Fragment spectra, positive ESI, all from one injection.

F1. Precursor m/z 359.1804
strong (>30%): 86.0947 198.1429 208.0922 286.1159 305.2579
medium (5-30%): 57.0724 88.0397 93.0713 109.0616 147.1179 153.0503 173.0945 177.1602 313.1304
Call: Small ions: 147.1179 C11H15+, 93.0713 C7H9+, 88.0397 C3H6NO2+. Eluted at 1125 s.

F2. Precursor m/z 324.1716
strong (>30%): 120.0781 [C3H10N3O2+] 130.0648 [C9H8N+] 157.0753 168.0775 [C7H10N3O2+] 183.0902 185.0693 236.1205 255.1004 [C14H13N3O2+•] 256.1013 [C18H12N2+•] 256.1147 268.1071 [C15H14N3O2+ (loss of C4H8)] 278.1230
medium (5-30%): 156.0627 167.0735 [C12H9N+•] 169.0750 201.0414 206.0760 207.1034 [C15H13N+•] 209.0939 [C13H11N3+•] 223.1065 239.1007 279.0993
Call: Likely formula C19H21N3O2 ([M+H]+, ion C19H22N3O2+). Eluted at 1126 s.
Possible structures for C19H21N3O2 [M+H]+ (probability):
neoechinulin A, C=CC(C)(C)c1[nH]c2ccccc2c1C=C1NC(=O)C(C)NC1=O 0.31
C=CC(C)(C)c1[nH]c2ccccc2c1Cc1[nH]c(=O)c(C)nc1O 0.12
none of these 0.57

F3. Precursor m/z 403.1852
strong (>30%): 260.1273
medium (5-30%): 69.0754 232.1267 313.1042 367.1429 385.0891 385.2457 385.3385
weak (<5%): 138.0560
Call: Ranked ion formulas (unconfirmed): C21H27N2O6+ 0.22. Eluted at 1126 s.

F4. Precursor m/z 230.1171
strong (>30%): 77.0376 105.0695 [C8H9+] 184.1096 212.1089 [C14H14NO+ (loss of H2O)]
medium (5-30%): 69.0713 79.0520 80.0476 86.0586 98.0587 103.0559 130.8944 156.0806 [C11H10N+ (loss of C3H6O2)] 169.0842 172.1135 [C12H14N+ (loss of C2H2O2)] 182.0843 182.0977 [C13H12N+ (loss of CH4O2)] 212.0644
weak (<5%): 79.0583 180.9046
Call: Ion formula probably C14H16NO2+. The call may need more than this one scan. Eluted at 1129 s.
Possible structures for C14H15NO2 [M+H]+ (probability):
Ganodine, O=Cc1ccc(CO)n1CCc1ccccc1 0.22
O=C(CO)c1cccn1CCc1ccccc1 (in silico) 0.04
none of these 0.74

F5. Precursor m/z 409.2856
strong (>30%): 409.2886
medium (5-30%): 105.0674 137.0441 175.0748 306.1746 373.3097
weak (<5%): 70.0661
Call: Neutral losses: HCl to 373.3097. Small ions: 70.0661 C4H8N+. Eluted at 1134 s.

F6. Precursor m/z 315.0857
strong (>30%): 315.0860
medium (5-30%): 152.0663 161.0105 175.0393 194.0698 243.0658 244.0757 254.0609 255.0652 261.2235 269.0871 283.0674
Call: Ion formula probably C17H15O6+. Eluted at 1135 s.

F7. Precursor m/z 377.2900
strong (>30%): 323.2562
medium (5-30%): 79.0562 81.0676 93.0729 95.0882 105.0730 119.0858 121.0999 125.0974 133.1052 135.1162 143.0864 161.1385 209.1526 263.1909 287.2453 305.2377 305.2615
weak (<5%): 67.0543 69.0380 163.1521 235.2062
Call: Ion formula probably C20H41O6+. Eluted at 1136 s.

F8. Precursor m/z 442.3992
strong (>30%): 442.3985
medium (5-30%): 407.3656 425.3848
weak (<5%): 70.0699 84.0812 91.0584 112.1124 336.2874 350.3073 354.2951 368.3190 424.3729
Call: Neutral losses: H2O + NH3 to 407.3656. Small ions: 112.1124 C7H14N+. Eluted at 1136 s.

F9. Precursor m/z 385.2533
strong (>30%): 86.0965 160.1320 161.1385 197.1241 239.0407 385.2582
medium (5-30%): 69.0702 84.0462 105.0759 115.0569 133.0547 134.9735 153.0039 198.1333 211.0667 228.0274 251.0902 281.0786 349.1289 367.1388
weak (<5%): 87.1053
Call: Ion formula probably C19H34N3O5+. The selected precursor is its M+1 isotope peak. Eluted at 1138 s.

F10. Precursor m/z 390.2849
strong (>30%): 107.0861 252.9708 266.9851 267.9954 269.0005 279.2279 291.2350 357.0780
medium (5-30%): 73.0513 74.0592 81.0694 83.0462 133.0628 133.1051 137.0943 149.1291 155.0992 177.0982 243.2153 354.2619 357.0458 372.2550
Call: Small ions: 107.0861 C8H11+, 74.0592 C3H8NO+. Eluted at 1138 s.

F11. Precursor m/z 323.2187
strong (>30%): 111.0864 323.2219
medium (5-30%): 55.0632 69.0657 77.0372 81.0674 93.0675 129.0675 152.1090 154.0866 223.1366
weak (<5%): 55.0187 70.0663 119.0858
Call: Small ions: 119.0858 C9H11+, 55.0187 C3H3O+. Eluted at 1140 s.

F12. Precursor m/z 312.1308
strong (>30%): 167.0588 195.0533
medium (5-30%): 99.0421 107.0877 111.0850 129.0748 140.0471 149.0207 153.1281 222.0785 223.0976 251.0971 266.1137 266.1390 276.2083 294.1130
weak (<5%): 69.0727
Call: No confident match or formula. Eluted at 1144 s.

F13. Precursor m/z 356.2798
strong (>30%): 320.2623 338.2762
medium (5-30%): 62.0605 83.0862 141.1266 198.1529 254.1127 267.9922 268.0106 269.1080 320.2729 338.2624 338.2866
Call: Ion formula probably C20H38NO4+. Much of the strong signal is not assigned to this ion. Eluted at 1144 s.

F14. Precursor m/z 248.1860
strong (>30%): 67.0609 77.0397 [C6H5+] 79.0548 [C6H7+] 153.1277 [C10H17O+ (loss of C2H9NO3)] 213.1489 [C12H21O3+ (loss of H2O + NH3)] 230.1347
medium (5-30%): 69.0355 79.0602 81.0715 91.0537 [C7H7+] 93.0713 [C7H9+] 98.1024 98.9103 99.0809 [C6H11O+] 107.0830 111.0499 113.0938 135.1134 149.1360 159.1170 [C12H15+ (loss of H11NO4)] 160.9979 167.1456
Call: Ion formula probably C12H26NO4+. Eluted at 1147 s.

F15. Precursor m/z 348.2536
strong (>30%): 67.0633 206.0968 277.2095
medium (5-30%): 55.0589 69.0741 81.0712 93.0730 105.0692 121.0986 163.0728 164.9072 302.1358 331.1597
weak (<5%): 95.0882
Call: Ion formula probably C21H34NO3+. Much of the strong signal is not assigned to this ion. Eluted at 1147 s.

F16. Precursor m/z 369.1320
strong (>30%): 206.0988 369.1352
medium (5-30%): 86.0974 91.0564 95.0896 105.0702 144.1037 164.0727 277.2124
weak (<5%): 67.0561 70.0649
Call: Small ions: 105.0702 C8H9+, 86.0974 C5H12N+, 70.0649 C4H8N+. Commonly read as 86.0974 (leucine or isoleucine immonium), though other structures fit. Eluted at 1147 s.

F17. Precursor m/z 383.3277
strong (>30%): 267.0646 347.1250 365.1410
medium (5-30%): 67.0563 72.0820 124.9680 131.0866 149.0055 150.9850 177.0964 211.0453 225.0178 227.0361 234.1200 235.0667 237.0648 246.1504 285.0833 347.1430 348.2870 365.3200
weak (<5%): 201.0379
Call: Neutral losses: H2O to 365.3200. Small ions: 131.0866 C10H11+, 72.0820 C4H10N+. Eluted at 1147 s.

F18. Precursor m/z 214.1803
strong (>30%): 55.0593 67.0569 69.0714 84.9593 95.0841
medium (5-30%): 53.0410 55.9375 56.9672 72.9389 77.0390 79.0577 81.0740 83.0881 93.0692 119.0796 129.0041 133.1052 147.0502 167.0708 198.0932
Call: Ion formula probably C12H24NO2+. Much of the strong signal is not assigned to this ion. Eluted at 1148 s.

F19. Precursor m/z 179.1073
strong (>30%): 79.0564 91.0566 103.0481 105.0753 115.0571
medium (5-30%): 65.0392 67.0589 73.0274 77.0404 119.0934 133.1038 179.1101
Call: Ion formula probably C11H15O2+. Much of the strong signal is not assigned to this ion. Eluted at 1149 s.

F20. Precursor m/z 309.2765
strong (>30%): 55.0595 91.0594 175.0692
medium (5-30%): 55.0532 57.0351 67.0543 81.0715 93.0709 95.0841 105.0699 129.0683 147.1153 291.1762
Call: Small ions: 105.0699 C8H9+, 93.0709 C7H9+, 67.0543 C5H7+. Eluted at 1151 s.

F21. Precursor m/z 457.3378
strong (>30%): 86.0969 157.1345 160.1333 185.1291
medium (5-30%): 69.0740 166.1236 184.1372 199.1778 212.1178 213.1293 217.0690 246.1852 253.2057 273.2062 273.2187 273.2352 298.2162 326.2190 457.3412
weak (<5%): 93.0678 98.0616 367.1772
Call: Small ions: 157.1345 C8H17N2O+, 86.0969 C5H12N+. Commonly read as 86.0969 (leucine or isoleucine immonium), though other structures fit. Ranked ion formulas (unconfirmed): C23H45N4O5+ 0.10. Eluted at 1159 s.

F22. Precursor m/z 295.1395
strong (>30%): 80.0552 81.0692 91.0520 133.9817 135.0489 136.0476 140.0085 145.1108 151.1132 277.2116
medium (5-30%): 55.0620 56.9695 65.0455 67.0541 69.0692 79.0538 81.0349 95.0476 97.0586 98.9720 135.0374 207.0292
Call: Small ions: 151.1132 C10H15O+, 79.0538 C6H7+, 69.0692 C5H9+, 67.0541 C5H7+. Eluted at 1164 s.

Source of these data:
Source given for the study: vinegar
Instrument: Agilent 5977B,  TripleTOF5600
This injection: material: commercial vinegar
Dataset: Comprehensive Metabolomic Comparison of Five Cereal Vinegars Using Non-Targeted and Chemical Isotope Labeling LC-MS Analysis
Tags: GC-MS, LC-MS
Repository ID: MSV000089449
